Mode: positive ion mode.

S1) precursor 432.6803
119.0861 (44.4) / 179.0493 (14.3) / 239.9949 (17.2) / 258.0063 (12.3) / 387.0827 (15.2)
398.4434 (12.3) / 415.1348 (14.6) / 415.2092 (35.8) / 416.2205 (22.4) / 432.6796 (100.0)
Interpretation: By mass alone: 119.0861 C9H11+. Retention 455 s.

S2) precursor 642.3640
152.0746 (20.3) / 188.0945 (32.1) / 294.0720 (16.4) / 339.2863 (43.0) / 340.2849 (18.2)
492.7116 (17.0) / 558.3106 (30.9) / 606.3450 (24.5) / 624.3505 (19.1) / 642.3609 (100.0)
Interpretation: Mass differences fit H2O to 624.3505, 2 H2O to 606.3450. Retention 492 s.

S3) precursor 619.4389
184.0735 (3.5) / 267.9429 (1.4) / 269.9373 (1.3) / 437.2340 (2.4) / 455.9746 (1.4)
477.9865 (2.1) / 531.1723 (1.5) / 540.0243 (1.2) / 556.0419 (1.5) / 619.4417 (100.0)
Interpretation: Unknown. Retention 574 s.

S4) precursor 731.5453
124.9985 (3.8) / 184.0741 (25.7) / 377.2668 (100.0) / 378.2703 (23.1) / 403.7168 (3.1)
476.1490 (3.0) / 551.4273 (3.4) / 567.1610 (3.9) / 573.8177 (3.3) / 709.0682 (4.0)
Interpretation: The ion is C42H76NaO8+. A better scan would help confirm this. Retention 580 s.

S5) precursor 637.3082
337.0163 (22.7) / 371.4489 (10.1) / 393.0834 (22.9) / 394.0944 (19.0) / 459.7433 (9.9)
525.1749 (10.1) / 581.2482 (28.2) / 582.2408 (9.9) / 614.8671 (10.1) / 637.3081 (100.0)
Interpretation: Mass differences fit C4H8 to 581.2482. Retention 633 s.

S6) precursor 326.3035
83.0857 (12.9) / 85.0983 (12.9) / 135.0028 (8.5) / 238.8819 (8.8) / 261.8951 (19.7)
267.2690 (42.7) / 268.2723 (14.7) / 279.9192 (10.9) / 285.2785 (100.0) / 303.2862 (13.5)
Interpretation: By mass alone: 83.0857 C6H11+. Ranked ion formulas (unconfirmed): C20H40NO2+ (35% of fragment height). Retention 689 s.

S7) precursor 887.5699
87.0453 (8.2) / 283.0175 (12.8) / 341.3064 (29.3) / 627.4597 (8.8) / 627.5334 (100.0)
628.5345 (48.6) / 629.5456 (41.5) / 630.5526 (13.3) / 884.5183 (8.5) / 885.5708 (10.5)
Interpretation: Fragment formulas: 627.5334 C41H71O4+, 341.3064 C21H41O3+, 283.0175 C15H8O4P+, 87.0453 C4H7O2+. Probably PI 38:4, C47H83O13P, as [M+H]+. Retention 720 s.

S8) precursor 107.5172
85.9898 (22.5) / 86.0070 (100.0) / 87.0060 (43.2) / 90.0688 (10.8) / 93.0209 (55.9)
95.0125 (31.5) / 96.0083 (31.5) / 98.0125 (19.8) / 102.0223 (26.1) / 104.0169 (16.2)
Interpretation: No annotation. Retention 828 s.

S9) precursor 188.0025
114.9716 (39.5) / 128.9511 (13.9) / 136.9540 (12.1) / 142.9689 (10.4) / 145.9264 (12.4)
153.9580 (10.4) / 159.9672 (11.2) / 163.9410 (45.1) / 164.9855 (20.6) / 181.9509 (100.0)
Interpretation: Likely inorganic or metal-containing ion. Retention 831 s.

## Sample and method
Sample origin: Mus musculus
MS platform: maXis
Preparation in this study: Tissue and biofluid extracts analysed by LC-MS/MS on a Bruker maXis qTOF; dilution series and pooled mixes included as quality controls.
Sample: material: fetal liver
Dataset: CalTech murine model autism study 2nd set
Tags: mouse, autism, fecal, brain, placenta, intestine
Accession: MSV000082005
